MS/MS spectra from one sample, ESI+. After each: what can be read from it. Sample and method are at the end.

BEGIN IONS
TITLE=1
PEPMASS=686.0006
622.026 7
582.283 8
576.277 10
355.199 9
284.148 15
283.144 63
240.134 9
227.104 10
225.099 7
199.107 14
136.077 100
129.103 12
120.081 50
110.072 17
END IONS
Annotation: Fragments with one fitting formula: 136.077 C8H10NO+, 129.103 C6H13N2O+, 120.081 C8H10N+. Observed at 233 s.

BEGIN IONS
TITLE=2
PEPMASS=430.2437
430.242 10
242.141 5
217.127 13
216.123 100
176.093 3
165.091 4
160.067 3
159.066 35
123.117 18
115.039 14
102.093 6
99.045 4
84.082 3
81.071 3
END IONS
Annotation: [M+H]+ of C21H35NO8, probably COC(=O)CCC(=O)OCCN1C(C)(C)CC(OC(=O)CCC(=O)OC)CC1(C)C. Class: Carboxylic acids and derivatives. Observed at 235 s.
Peak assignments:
- m/z 99.045 C5H7O2+
- m/z 115.039 C5H7O3+ (piece *C(=O)CCC(=O)OC)
- m/z 123.117 C9H15+
- m/z 159.066 C7H11O4+ (piece *CCOC(=O)CCC(=O)OC)
- m/z 165.091 C10H13O2+
- m/z 216.123 C10H18NO4+
- m/z 242.141 C12H20NO4+
- m/z 430.242 C21H36NO8+ precursor
Possible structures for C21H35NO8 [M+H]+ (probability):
- COC(=O)CCC(=O)OCCN1C(C)(C)CC(OC(=O)CCC(=O)OC)CC1(C)C 0.78
- something else 0.22

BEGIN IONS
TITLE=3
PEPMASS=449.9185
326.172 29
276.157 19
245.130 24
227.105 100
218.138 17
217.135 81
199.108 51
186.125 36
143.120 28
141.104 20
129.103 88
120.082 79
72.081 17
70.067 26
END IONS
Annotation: Fragments with one fitting formula: 129.103 C6H13N2O+, 72.081 C4H10N+. Observed at 238 s.

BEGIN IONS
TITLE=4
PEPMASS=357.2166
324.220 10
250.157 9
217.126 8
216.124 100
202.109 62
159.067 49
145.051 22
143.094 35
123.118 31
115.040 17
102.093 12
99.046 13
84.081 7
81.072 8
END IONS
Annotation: Reads as magnesium adduct ion (MgC17H34N2O2Cl+). Observed at 239 s.

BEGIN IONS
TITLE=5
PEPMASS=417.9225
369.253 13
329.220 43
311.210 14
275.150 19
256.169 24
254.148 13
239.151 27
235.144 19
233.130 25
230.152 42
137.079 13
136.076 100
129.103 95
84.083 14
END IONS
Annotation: Fragments with one fitting formula: 136.076 C8H10NO+, 129.103 C6H13N2O+. Observed at 246 s.

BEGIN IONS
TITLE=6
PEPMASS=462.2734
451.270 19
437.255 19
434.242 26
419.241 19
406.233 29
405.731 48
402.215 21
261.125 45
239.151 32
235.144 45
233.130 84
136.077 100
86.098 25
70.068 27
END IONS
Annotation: Losses from the precursor: C2H4 to 434.242. Fragments with one fitting formula: 136.077 C8H10NO+. Observed at 246 s.

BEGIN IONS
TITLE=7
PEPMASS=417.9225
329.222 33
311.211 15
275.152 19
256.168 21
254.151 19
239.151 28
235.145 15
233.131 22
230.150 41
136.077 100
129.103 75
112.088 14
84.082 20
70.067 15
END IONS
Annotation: Fragments with one fitting formula: 136.077 C8H10NO+, 129.103 C6H13N2O+. Observed at 249 s.

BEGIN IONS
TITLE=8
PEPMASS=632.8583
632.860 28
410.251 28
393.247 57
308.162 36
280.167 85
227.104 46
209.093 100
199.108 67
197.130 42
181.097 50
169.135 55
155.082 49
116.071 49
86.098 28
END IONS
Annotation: Fragments with one fitting formula: 116.071 C5H10NO2+. Observed at 253 s.

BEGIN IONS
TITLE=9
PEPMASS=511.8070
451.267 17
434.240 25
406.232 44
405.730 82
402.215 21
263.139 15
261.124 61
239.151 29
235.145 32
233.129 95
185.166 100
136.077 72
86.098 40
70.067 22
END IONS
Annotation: Fragments with one fitting formula: 136.077 C8H10NO+. Observed at 256 s.

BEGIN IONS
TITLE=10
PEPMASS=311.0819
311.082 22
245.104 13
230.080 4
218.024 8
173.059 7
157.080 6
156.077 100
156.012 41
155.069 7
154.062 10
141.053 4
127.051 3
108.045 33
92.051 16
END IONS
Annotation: [M+H]+ of C12H14N4O4S, probably Sulfadimethoxine, COc1cc(NS(=O)(=O)c2ccc(N)cc2)nc(OC)n1. Class: Benzene and substituted derivatives. Observed at 261 s.
Peak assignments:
- m/z 92.051 C6H6N+ (piece *c1ccc(N)cc1)
- m/z 108.045 C6H6NO+
- m/z 154.062 C6H8N3O2+ (piece *Nc1cc(OC)nc(OC)n1)
- m/z 156.012 C6H6NO2S+ (piece *S(=O)(=O)c1ccc(N)cc1)
- m/z 156.077 C6H10N3O2+ (piece *Nc1cc(OC)nc(OC)n1)
- m/z 218.024 C6H8N3O4S+ (piece *S(=O)(=O)Nc1cc(OC)nc(OC)n1)
- m/z 245.104 C12H13N4O2+ (H2O2S lost)
- m/z 311.082 C12H15N4O4S+ precursor
Possible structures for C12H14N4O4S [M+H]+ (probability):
- Sulfadimethoxine, COc1cc(NS(=O)(=O)c2ccc(N)cc2)nc(OC)n1 0.79
- sulphamoprine, COc1cc(OC)nc(NS(=O)(=O)c2ccc(N)cc2)n1 0.09
- Sulfadoxine, COc1ncnc(NS(=O)(=O)c2ccc(N)cc2)c1OC 0.05
- something else 0.07

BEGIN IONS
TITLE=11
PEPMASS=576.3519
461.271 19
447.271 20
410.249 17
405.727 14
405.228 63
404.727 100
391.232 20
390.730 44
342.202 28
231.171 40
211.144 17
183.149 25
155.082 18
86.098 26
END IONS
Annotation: Ion formula probably C28H46N7O6+. This spectrum alone may not be enough to confirm it. Observed at 273 s.
Peak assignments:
- m/z 155.082 C7H11N2O2+
- m/z 183.149 C10H19N2O+
- m/z 211.144 C9H17N5O+•
- m/z 231.171 C11H23N2O3+
- m/z 391.232 C15H31N6O6+
- m/z 410.249 C27H30N4+•
- m/z 447.271 C22H35N6O4+

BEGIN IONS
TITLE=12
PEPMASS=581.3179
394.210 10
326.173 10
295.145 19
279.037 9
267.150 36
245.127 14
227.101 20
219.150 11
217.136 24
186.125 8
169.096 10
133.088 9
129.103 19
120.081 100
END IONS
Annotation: Fragments with one fitting formula: 129.103 C6H13N2O+, 120.081 C8H10N+. Observed at 280 s.

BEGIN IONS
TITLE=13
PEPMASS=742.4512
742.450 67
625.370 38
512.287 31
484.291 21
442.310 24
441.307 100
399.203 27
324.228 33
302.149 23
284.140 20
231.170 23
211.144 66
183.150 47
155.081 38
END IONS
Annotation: Tentatively CCC(C)C(NC(=O)C(NC(=O)C1CCCN1C(=O)C(Cc1ccccc1)NC(=O)C1CCCN1C(=O)CN)C(C)CC)C(=O)NC(C(=O)O)C(C)C or a related isomer (C38H59N7O8, [M+H]+). Class: Polypeptides. Observed at 284 s.
Peak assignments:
- m/z 155.081 C7H11N2O2+
- m/z 183.150 C10H19N2O+
- m/z 211.144 C11H19N2O2+
- m/z 284.140 C16H18N3O2+
- m/z 512.287 C27H38N5O5+
- m/z 625.370 C33H49N6O6+
- m/z 742.450 C38H60N7O8+ precursor
Possible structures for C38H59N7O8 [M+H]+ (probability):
- CCC(C)C(NC(=O)C(NC(=O)C1CCCN1C(=O)C(Cc1ccccc1)NC(=O)C1CCCN1C(=O)CN)C(C)CC)C(=O)NC(C(=O)O)C(C)C 0.42
- CCC(C)C(NC(=O)C1CCCN1C(=O)C(Cc1ccccc1)NC(=O)C1CCCN1C(=O)CN)C(=O)NC(CC(C)C)C(=O)NC(C(=O)O)C(C)C 0.12
- something else 0.46

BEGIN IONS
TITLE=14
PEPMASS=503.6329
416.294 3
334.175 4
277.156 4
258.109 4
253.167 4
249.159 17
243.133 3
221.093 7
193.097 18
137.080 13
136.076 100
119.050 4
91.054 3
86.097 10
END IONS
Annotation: Fragments with one fitting formula: 136.076 C8H10NO+, 86.097 C5H12N+. Observed at 287 s.

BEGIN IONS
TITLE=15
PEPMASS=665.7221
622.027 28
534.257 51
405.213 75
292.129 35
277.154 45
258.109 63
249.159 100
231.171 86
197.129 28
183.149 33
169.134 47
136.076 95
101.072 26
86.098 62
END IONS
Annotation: Fragments with one fitting formula: 101.072 C4H9N2O+. Observed at 297 s.

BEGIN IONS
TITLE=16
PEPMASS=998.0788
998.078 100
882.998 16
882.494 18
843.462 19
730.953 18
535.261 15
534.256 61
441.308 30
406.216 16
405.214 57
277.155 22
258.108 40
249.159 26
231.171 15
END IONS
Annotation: No annotation. Observed at 299 s.

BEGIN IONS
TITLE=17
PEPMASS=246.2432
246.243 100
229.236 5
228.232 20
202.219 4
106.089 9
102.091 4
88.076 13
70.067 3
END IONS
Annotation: The ion is C14H32NO2+. A better scan would help confirm this. Observed at 303 s.
Peak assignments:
- m/z 88.076 C4H10NO+
- m/z 102.091 C5H12NO+
- m/z 228.232 C14H30NO+ (H2O lost)
- m/z 246.243 C14H32NO2+ precursor
Possible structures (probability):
- 2-[decyl(2-hydroxyethyl)amino]ethanol, CCCCCCCCCCN(CCO)CCO as [M+H]+ 0.09
- Myristic acid, CCCCCCCCCCCCCC(=O)O as [M+NH4]+ 0.06
- something else 0.85

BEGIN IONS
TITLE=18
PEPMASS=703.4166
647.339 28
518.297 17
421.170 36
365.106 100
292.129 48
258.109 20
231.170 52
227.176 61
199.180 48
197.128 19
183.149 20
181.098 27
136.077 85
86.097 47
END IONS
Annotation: Fragments with one fitting formula: 136.077 C8H10NO+, 86.097 C5H12N+. Observed at 307 s.

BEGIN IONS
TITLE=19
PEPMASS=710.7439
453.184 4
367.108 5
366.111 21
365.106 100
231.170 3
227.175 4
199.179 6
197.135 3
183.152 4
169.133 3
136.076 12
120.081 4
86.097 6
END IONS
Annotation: Fragments with one fitting formula: 136.076 C8H10NO+, 86.097 C5H12N+. Observed at 308 s.

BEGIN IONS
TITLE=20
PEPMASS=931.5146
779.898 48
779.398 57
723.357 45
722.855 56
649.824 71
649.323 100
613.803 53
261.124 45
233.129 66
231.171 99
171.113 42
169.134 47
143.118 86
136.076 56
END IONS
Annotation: Fragments with one fitting formula: 136.076 C8H10NO+. Observed at 320 s.

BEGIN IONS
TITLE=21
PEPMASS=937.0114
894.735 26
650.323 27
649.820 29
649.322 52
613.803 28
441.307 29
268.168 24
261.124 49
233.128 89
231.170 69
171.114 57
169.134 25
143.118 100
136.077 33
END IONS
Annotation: Fragments with one fitting formula: 143.118 C7H15N2O+, 136.077 C8H10NO+. Observed at 320 s.

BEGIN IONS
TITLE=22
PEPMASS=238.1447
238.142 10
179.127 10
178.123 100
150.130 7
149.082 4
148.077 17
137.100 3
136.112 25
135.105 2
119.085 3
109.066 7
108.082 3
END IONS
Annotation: Likely formula C13H19NO3 ([M+H]+, ion C13H20NO3+). Observed at 324 s.
Peak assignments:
- m/z 109.066 C7H9O+
- m/z 136.112 C9H14N+
- m/z 148.077 C9H10NO+ (C4H10O2 lost)
- m/z 178.123 C11H16NO+ (C2H4O2 lost)

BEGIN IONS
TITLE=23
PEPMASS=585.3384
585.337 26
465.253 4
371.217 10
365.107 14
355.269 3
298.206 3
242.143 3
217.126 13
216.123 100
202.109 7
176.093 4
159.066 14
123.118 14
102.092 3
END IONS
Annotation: A weak lead: PC 22:5, C30H50NO8P, [M+H]+. What was isolated is the M+1 isotope of that ion. Observed at 344 s.

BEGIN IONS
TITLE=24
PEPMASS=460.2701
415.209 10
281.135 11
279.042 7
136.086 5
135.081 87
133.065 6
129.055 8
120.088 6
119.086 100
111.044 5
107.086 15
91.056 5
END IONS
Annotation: Fragments with one fitting formula: 135.081 C9H11O+, 119.086 C9H11+, 107.086 C8H11+. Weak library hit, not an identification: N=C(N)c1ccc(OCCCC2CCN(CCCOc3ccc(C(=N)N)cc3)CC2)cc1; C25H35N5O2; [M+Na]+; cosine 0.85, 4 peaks. Observed at 376 s.

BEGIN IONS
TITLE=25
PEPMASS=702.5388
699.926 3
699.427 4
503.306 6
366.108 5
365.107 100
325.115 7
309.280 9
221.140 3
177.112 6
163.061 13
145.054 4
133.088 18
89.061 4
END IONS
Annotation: Ion formula probably C35H76NO12+. A better scan would help confirm this. Observed at 485 s.

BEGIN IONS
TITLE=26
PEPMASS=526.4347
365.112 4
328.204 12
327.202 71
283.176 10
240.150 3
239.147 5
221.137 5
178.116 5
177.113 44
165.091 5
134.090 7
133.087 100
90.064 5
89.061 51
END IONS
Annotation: Likely formula C27H56O8 ([M+NH4]+, ion C27H60NO8+). Class: Organooxygen compounds. A better scan would help confirm this. Observed at 486 s.
Peak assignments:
- m/z 283.176 C12H27O7+
- m/z 327.202 C14H31O8+
Possible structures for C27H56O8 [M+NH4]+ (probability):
- CCCCCCCCCCCCCOCCOCCOCCOCCOCCOCCOCCO 0.14
- CCCCCCCCCCCC(C)OCCOCCOCCOCCOCCOCCOCCO (in silico) 0.08
- something else 0.78

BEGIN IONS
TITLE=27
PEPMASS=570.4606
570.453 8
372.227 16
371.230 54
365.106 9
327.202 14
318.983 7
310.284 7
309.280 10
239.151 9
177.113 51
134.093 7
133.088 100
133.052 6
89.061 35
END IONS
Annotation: Ion formula probably C29H64NO9+. A better scan would help confirm this. Observed at 487 s.

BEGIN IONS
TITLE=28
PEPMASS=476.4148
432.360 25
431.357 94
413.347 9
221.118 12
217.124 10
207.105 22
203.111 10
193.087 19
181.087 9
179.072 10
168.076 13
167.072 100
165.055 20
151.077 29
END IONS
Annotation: Losses from the precursor: C2H7N to 431.357. Observed at 633 s.

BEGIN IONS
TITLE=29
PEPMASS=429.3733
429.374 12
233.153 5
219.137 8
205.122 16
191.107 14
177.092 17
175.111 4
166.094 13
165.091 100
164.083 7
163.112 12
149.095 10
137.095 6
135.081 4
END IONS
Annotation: Likely formula C29H48O2 ([M+H]+, ion C29H49O2+). Class: Prenol lipids. Observed at 794 s.
Peak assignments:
- m/z 135.081 C9H11O+
- m/z 163.112 C11H15O+
- m/z 165.091 C10H13O2+
- m/z 175.111 C12H15O+
- m/z 177.092 C11H13O2+
- m/z 191.107 C12H15O2+
- m/z 205.122 C13H17O2+
- m/z 429.374 C29H49O2+ precursor
Possible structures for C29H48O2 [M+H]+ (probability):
- C=C(C)CCCC(C)CCCC(C)CCCC1(C)CCc2c(C)c(O)c(C)c(C)c2O1 0.30
- C=C(C)C(CCC(C)CCCC(C)C)CCC1(C)CCc2c(C)c(O)c(C)c(C)c2O1 0.03
- something else 0.67

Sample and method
Source given for the study: food metagenome
MS platform: maXis
Preparation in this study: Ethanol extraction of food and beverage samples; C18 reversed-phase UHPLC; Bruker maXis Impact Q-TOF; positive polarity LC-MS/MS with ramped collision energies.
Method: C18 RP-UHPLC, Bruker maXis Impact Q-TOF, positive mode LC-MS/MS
Material: food and beverage
Extract: ethanol
Project: Global Foodomics dataset 3500
Keywords: food
